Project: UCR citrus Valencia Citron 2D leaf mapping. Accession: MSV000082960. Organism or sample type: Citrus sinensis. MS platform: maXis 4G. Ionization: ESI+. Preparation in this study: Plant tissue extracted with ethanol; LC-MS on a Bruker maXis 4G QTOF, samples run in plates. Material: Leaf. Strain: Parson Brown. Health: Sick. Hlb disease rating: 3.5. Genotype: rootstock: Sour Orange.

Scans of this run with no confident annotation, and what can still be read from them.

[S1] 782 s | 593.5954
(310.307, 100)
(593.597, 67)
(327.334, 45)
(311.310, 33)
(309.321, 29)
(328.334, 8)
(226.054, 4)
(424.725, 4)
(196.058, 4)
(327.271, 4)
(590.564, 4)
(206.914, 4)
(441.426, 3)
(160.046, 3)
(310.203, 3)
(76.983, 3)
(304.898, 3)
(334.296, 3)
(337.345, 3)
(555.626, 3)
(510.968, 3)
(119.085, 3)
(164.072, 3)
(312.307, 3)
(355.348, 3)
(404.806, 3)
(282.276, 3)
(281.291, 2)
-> Composition C38H77N2O2+; not identified further. This scan alone may not settle the call. Much of the strong signal is not assigned to this ion.

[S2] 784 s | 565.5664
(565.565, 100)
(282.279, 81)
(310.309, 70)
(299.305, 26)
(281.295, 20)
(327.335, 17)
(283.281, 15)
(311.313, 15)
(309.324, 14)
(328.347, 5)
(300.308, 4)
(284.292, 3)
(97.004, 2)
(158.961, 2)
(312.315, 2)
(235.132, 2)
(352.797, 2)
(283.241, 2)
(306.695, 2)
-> Likely N-[2-(hexadecanoylamino)ethyl]octadecanamide, CCCCCCCCCCCCCCCCCC(=O)NCCNC(=O)CCCCCCCCCCCCCCC or a close isomer (C36H72N2O2, [M+H]+). (p = 0.72).
Fragment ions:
  281.295: C18H37N2+
  282.279: C18H36NO+
  299.305: C18H39N2O+
  309.324: C20H41N2+
  310.309: C20H40NO+
  327.335: C20H43N2O+
  565.565: precursor
Structure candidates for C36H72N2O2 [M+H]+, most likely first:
  N-[2-(hexadecanoylamino)ethyl]octadecanamide, CCCCCCCCCCCCCCCCCC(=O)NCCNC(=O)CCCCCCCCCCCCCCC: 72%
  not listed: 28%

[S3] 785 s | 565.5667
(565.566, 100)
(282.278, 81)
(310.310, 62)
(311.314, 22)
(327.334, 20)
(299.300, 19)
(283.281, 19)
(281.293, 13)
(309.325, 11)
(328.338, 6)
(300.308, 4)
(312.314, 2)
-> Likely N-[2-(hexadecanoylamino)ethyl]octadecanamide, CCCCCCCCCCCCCCCCCC(=O)NCCNC(=O)CCCCCCCCCCCCCCC or a close isomer (C36H72N2O2, [M+H]+). (p = 0.73).
Fragment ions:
  281.293: C18H37N2+
  282.278: C18H36NO+
  309.325: C20H41N2+
  310.310: C20H40NO+
  327.334: C20H43N2O+
  565.566: precursor
Structure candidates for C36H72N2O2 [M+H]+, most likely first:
  N-[2-(hexadecanoylamino)ethyl]octadecanamide, CCCCCCCCCCCCCCCCCC(=O)NCCNC(=O)CCCCCCCCCCCCCCC: 73%
  not listed: 27%

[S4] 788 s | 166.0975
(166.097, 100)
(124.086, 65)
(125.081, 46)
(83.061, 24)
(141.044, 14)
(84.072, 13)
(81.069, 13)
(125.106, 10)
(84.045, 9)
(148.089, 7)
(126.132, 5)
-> Likely formula C8H11N3O ([M+H]+, ion C8H12N3O+). This scan alone may not settle the call. (p = 0.82).
Fragment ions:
  81.069: C6H9+
  83.061: C4H7N2+
  84.045: C4H6NO+
  124.086: C6H10N3+
  166.097: precursor
Structure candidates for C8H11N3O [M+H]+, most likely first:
  N-(2,5-dimethylpyrimidin-4-yl)acetamide, CC(=O)Nc1nc(C)ncc1C (in silico): 7%
  CC(=O)Nc1cnc(C)nc1C (in silico): 3%
  CC(=O)Nc1nc(C)cnc1C (in silico): 3%
  not listed: 87%

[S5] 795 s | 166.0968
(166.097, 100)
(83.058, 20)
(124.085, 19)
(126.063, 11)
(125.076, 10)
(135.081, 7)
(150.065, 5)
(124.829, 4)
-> Ion formula probably C8H12N3O+. This scan alone may not settle the call.

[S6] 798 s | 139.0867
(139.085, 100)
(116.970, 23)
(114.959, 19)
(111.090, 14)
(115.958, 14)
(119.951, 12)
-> Ion formula probably C7H11N2O+. This scan alone may not settle the call.

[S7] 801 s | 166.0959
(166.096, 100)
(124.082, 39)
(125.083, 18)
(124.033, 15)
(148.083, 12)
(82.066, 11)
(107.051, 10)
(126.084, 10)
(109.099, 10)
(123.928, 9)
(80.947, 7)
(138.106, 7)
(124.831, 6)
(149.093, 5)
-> Ion formula probably C8H12N3O+. This scan alone may not settle the call.

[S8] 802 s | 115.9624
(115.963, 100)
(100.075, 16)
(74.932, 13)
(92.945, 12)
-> Reads as inorganic or metal-containing ion. This scan alone may not settle the call. (p = 0.78)

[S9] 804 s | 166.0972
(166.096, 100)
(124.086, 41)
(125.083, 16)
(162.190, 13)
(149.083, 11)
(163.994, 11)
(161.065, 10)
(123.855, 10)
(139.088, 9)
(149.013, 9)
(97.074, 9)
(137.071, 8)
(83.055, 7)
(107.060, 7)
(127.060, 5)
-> Mass differences fit C2H2O to 124.086. Low-mass fragments fit 139.088 C7H11N2O+.

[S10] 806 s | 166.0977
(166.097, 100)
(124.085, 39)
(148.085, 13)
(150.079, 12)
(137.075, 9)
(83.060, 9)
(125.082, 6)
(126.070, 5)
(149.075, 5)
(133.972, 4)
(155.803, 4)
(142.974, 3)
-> Composition C8H12N3O+; not identified further. This scan alone may not settle the call.

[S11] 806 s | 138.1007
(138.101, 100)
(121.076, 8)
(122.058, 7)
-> Ion formula probably C5H13N3Na+. This scan alone may not settle the call.

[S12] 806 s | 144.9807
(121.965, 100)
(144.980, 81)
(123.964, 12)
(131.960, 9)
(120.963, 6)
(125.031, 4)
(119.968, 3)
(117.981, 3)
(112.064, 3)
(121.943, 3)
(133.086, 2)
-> Reads as inorganic or metal-containing ion. (p = 0.80)

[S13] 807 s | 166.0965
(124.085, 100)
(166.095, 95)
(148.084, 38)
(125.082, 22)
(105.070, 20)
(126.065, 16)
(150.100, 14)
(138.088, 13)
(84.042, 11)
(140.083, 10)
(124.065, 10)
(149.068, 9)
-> Mass differences fit C2H2O to 124.085. Tentative formulas, best first: C6H13N3NaO+ (85% of fragment height).

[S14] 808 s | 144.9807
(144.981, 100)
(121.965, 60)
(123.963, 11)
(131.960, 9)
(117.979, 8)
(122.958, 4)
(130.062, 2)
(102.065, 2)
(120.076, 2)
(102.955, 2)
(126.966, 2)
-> Reads as inorganic or metal-containing ion. (p = 0.80)

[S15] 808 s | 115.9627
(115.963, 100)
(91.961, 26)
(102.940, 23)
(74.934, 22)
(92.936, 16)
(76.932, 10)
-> Reads as inorganic or metal-containing ion. This scan alone may not settle the call. (p = 0.60)

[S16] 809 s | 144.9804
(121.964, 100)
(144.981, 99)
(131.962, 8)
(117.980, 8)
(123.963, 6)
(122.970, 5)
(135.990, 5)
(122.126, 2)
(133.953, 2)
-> Reads as inorganic or metal-containing ion. (p = 0.80)

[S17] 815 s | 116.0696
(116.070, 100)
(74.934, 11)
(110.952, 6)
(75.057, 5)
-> Ion formula probably C5H10NO2+. This scan alone may not settle the call.

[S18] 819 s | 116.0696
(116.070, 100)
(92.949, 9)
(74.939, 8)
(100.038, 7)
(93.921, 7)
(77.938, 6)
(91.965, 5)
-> Ion formula probably C5H10NO2+. This scan alone may not settle the call.

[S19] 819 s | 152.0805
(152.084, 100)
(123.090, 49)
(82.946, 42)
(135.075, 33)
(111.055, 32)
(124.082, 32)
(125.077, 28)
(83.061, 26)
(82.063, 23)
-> Ion formula probably C7H10N3O+. This scan alone may not settle the call.
